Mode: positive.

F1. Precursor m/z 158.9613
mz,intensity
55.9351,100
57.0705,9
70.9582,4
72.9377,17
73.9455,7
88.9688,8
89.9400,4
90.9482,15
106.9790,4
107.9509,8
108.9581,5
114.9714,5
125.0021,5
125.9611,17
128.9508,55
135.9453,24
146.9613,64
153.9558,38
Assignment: Likely inorganic or metal-containing ion. RT 14 s.

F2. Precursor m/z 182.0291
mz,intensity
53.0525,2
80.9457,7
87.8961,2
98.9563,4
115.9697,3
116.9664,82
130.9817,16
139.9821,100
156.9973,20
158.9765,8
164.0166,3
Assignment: Likely inorganic or metal-containing ion. RT 15 s.

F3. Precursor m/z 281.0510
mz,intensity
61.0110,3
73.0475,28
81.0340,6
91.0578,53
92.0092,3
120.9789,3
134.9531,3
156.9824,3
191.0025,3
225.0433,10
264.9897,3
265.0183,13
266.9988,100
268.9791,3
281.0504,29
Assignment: Likely siloxane background ion. RT 20 s.

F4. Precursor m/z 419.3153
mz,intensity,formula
57.0706,48,C4H9+
71.0861,100,C5H11+
85.1016,56,C6H13+
149.0233,88,C8H5O3+
224.2072,10,
224.2276,7,
Assignment: C26H43O4+; most likely C26H42O4 as [M+H]+. No structure assigned. RT 20 s.
Structure candidates for C26H42O4 [M+H]+, most likely first: Diisononyl phthalate, CC(C)CCCCCCOC(=O)c1ccccc1C(=O)OCCCCCCC(C)C: 0.30 | Bis(3,5,5-trimethylhexyl) phthalate, CC(CCOC(=O)c1ccccc1C(=O)OCCC(C)CC(C)(C)C)CC(C)(C)C: 0.05 | bis(2,4-dimethylheptyl) benzene-1,2-dicarboxylate, CCCC(C)CC(C)COC(=O)c1ccccc1C(=O)OCC(C)CC(C)CCC: 0.03 | none of these: 0.62

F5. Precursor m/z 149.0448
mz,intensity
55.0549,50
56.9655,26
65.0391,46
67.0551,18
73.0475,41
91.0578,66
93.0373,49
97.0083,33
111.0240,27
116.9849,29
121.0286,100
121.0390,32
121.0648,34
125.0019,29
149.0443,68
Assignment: Unknown. RT 20 s.

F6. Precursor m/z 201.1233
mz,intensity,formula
60.0451,60,C2H6NO+ (C7H11NO2 lost)
70.0294,7,C3H4NO+ (C6H13NO2 lost)
72.0813,5,C4H10N+ (C5H7NO3 lost)
86.0969,100,C5H12N+ (C4H5NO3 lost)
87.0555,14,C3H7N2O+ (C6H10O2 lost)
114.0913,13,C6H12NO+ (C3H5NO2 lost)
118.9631,5,
126.0915,5,C7H12NO+ (C2H5NO2 lost)
128.1068,18,C7H14NO+ (C2H3NO2 lost)
128.9857,6,
132.9783,11,
146.9948,24,
153.1022,20,C8H13N2O+ (CH4O2 lost)
155.1179,11,C8H15N2O+ (CH2O2 lost)
156.1013,14,C8H14NO2+ (CH3NO lost)
173.1281,37,C8H17N2O2+ (CO lost)
183.1123,17,C9H15N2O2+ (H2O lost)
201.1232,34,C9H17N2O3+ (precursor)
Assignment: C9H17N2O3+; most likely C9H16N2O3 as [M+H]+. No structure assigned. Likely class: Carboxylic acids and derivatives. RT 20 s.
Structure candidates, most likely first: CC(C)CC1N=C(O)C(CO)N=C1O as [M+H]+: 0.30 | Cyclo-(Ile-Ser), CCC(C)C1NC(=O)C(CO)NC1=O as [M+H]+: 0.14 | Serylleucine, CC(C)CC(NC(=O)C(N)CO)C(=O)O as [M+H-H2O]+: 0.05 | none of these: 0.51

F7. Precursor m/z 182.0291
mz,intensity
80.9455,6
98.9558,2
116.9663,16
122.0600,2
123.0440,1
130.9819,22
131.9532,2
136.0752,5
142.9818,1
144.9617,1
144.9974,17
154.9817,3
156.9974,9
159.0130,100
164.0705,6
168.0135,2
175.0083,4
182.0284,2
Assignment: Likely inorganic or metal-containing ion. This scan alone may not settle the call. RT 21 s.

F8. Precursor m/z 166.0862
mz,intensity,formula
73.0656,3,
103.0542,3,C8H7+ (CH5NO2 lost)
107.0493,4,C7H7O+ (C2H5NO lost)
108.0445,10,C6H6NO+ (C3H6O lost)
110.0599,3,
119.0543,3,
120.0811,76,C8H10N+ phenylalanine immonium
121.0645,3,
122.0604,5,C7H8NO+ (C2H4O lost)
123.0679,8,C7H9NO+•
124.0759,4,C7H10NO+ (C2H2O lost)
131.0502,3,C9H7O+ (H2O + NH3 lost)
138.0550,21,C7H8NO2+ (C2H4 lost)
138.0906,3,
148.0390,5,
148.0757,24,C9H10NO+ (H2O lost)
149.0596,5,C9H9O2+ (NH3 lost)
166.0860,100,C9H12NO2+ (precursor)
Assignment: [M+H]+ of C9H11NO2, probably Phenylalanine, NC(Cc1ccccc1)C(=O)O. RT 22 s.
Structure candidates for C9H11NO2 [M+H]+, most likely first: Phenylalanine, NC(Cc1ccccc1)C(=O)O: 0.73 | none of these: 0.27

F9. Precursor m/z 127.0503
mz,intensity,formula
53.0393,2,C4H5+ (CH2N2O2 lost)
54.0345,2,C3H4N+ (C2H3NO2 lost)
55.0186,1,
55.9351,3,
56.0502,3,C3H6N+ (C2HNO2 lost)
71.0497,1,
81.0340,10,
82.0293,4,C4H4NO+ (CH3NO lost)
84.0449,14,C4H6NO+ (HNCO lost)
99.0445,1,
109.0287,20,
109.0399,12,C5H5N2O+ (H2O lost)
109.0481,3,
110.0239,43,C5H4NO2+ (NH3 lost)
127.0501,100,C5H7N2O2+ (precursor)
Assignment: [M+H]+ of C5H6N2O2, probably Thymine, Cc1cnc(O)nc1O. RT 24 s.
Structure candidates for C5H6N2O2 [M+H]+, most likely first: Thymine, Cc1cnc(O)nc1O: 0.88 | none of these: 0.12

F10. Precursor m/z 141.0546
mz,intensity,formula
55.0549,21,C4H7+ (C3H2O3 lost)
55.9351,13,
63.9427,3,
67.0549,29,C5H7+ (C2H2O3 lost)
79.0546,6,C6H7+ (CH2O3 lost)
80.9457,16,
81.0340,21,C5H5O+ (C2H4O2 lost)
95.0496,53,C6H7O+ (CH2O2 lost)
97.0284,7,C5H5O2+ (C2H4O lost)
97.0652,16,C6H9O+ (CO2 lost)
98.9559,4,
113.0603,11,C6H9O2+ (CO lost)
116.9661,49,
123.0442,100,C7H7O2+ (H2O lost)
128.9506,7,
130.9819,43,
131.9532,9,
141.0546,46,C7H9O3+ (precursor)
Assignment: C7H9O3+; most likely C7H8O3 as [M+H]+. No structure assigned. RT 24 s.
Structure candidates for C7H8O3 [M+H]+, most likely first: 1-acetyl-3-oxabicyclo[3.1.0]hexan-2-one, CC(=O)C12CC1COC2=O: 0.08 | 4-(2-oxopropyl)-2H-furan-5-one, CC(=O)CC1=CCOC1=O: 0.05 | 2-(2-oxopropyl)-2H-furan-5-one, CC(=O)CC1C=CC(=O)O1: 0.05 | none of these: 0.82

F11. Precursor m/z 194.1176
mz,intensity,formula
58.0658,5,C3H8N+ (C8H8O2 lost)
81.0340,7,C5H5O+ (C6H11NO lost)
135.0439,15,C8H7O2+ (C3H9N lost)
136.0749,12,
138.0542,10,
148.0754,13,C9H10NO+ (C2H6O lost)
149.0598,14,C9H9O2+ (C2H7N lost)
152.0704,10,C8H10NO2+ (C3H6 lost)
166.0020,6,
176.0697,22,
176.1066,12,C11H14NO+ (H2O lost)
184.0138,7,
194.1173,100,C11H16NO2+ (precursor)
Assignment: C11H16NO2+; most likely C11H15NO2 as [M+H]+. No structure assigned. RT 25 s.

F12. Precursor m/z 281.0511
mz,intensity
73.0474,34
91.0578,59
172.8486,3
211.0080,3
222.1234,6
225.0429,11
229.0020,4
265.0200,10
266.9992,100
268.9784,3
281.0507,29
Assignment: Likely siloxane background ion. RT 25 s.

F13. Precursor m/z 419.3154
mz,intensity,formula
53.8936,4,
57.0706,50,C4H9+
71.0861,100,C5H11+
85.1017,47,C6H13+
94.0130,5,
149.0233,94,C8H5O3+
167.0345,4,C8H7O4+
177.9173,4,
225.0441,9,
272.1743,5,
Assignment: C26H43O4+; most likely C26H42O4 as [M+H]+. No structure assigned. RT 25 s.
Structure candidates for C26H42O4 [M+H]+, most likely first: Diisononyl phthalate, CC(C)CCCCCCOC(=O)c1ccccc1C(=O)OCCCCCCC(C)C: 0.30 | Bis(3,5,5-trimethylhexyl) phthalate, CC(CCOC(=O)c1ccccc1C(=O)OCCC(C)CC(C)(C)C)CC(C)(C)C: 0.05 | bis(2,4-dimethylheptyl) benzene-1,2-dicarboxylate, CCCC(C)CC(C)COC(=O)c1ccccc1C(=O)OCC(C)CC(C)CCC: 0.03 | none of these: 0.62

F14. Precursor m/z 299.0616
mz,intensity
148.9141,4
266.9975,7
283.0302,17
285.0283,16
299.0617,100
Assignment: Best ion formula, uncertain: C12H16N2O3PS+. RT 26 s.

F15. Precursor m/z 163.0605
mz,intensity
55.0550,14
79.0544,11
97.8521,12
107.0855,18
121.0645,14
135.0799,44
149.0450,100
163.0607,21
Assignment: Likely siloxane background ion. RT 27 s.

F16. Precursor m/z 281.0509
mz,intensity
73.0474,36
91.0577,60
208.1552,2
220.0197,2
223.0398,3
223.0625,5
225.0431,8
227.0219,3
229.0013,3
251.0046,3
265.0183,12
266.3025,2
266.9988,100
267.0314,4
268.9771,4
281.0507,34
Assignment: Likely siloxane background ion. RT 30 s.

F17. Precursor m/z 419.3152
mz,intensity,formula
57.0705,54,C4H9+
71.0861,100,C5H11+
85.1016,49,C6H13+
149.0233,79,C8H5O3+
203.0185,6,
225.0430,9,
225.0636,6,
Assignment: C26H43O4+; most likely C26H42O4 as [M+H]+. No structure assigned. Likely class: Benzene and substituted derivatives. RT 31 s.
Structure candidates for C26H42O4 [M+H]+, most likely first: Diisononyl phthalate, CC(C)CCCCCCOC(=O)c1ccccc1C(=O)OCCCCCCC(C)C: 0.30 | Bis(3,5,5-trimethylhexyl) phthalate, CC(CCOC(=O)c1ccccc1C(=O)OCCC(C)CC(C)(C)C)CC(C)(C)C: 0.05 | bis(2,4-dimethylheptyl) benzene-1,2-dicarboxylate, CCCC(C)CC(C)COC(=O)c1ccccc1C(=O)OCC(C)CC(C)CCC: 0.03 | none of these: 0.62

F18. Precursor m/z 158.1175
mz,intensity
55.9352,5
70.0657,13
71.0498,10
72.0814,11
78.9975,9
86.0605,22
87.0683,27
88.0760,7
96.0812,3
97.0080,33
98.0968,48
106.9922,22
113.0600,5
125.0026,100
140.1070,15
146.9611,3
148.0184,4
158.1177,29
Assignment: C8H16NO2+; most likely C8H15NO2 as [M+H]+. No structure assigned. RT 31 s.

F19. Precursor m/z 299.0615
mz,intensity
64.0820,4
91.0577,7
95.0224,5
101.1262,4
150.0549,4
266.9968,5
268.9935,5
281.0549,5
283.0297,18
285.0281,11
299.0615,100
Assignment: Likely metal adduct ion. RT 31 s.

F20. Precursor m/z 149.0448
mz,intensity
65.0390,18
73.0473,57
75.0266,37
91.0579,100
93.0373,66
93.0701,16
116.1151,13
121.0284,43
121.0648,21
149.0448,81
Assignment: No annotation. RT 31 s.

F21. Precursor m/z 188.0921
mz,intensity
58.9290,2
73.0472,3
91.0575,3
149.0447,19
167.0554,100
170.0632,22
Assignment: Likely siloxane background ion. RT 32 s.

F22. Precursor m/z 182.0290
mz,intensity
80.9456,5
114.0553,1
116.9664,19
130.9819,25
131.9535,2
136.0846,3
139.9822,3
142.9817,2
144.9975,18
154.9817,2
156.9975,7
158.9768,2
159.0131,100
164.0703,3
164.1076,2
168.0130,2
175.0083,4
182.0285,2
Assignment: Likely inorganic or metal-containing ion. This scan alone may not settle the call. RT 33 s.

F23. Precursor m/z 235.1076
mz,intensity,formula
57.0705,18,C4H9+ (C8H6N2O3 lost)
60.0449,19,C2H6NO+ (C10H9NO2 lost)
87.0555,9,C3H7N2O+ (C9H8O2 lost)
107.0494,31,C7H7O+ (C5H8N2O2 lost)
120.0810,100,C8H10N+ (C4H5NO3 lost)
129.0657,7,C5H9N2O2+ (C7H6O lost)
136.0761,35,C8H10NO+ (C4H5NO2 lost)
139.1076,6,
144.0802,8,C10H10N+ (C2H5NO3 lost)
162.0908,11,C10H12NO+ (C2H3NO2 lost)
179.1053,21,
187.8880,6,
207.1124,27,C11H15N2O2+ (CO lost)
221.7534,18,
221.7814,7,
235.1089,22,C12H15N2O3+ (precursor)
Assignment: C12H15N2O3+; most likely C12H14N2O3 as [M+H]+. No structure assigned. RT 33 s.
Structure candidates, most likely first: CYCLO(-PHE-SER), O=C1NC(Cc2ccccc2)C(=O)NC1CO as [M+H]+: 0.39 | cyclo(L-Tyr-Ala), CC1NC(=O)C(Cc2ccc(O)cc2)NC1=O as [M+H]+: 0.04 | Ser-phe, NC(CO)C(=O)NC(Cc1ccccc1)C(=O)O as [M+H-H2O]+: 0.04 | none of these: 0.53

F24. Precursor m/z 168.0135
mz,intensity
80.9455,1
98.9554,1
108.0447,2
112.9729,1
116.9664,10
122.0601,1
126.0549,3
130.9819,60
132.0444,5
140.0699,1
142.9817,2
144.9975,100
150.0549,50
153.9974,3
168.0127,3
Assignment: Likely inorganic or metal-containing ion. This scan alone may not settle the call. RT 35 s.

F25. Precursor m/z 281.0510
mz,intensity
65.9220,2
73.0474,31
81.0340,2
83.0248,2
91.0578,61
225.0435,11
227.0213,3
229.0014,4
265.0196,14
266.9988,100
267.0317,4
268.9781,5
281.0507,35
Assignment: Likely siloxane background ion. RT 35 s.

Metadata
Organisms in the study include: Botrytis cinerea, Bacillus subtilis
Instrument: Q Exactive HF
Preparation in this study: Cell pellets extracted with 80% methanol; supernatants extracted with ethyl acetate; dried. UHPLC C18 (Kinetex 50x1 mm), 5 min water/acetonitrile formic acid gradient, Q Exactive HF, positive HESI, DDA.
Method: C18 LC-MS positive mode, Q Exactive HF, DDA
Title: Botrytis-Bacillus - Interaction
Tags: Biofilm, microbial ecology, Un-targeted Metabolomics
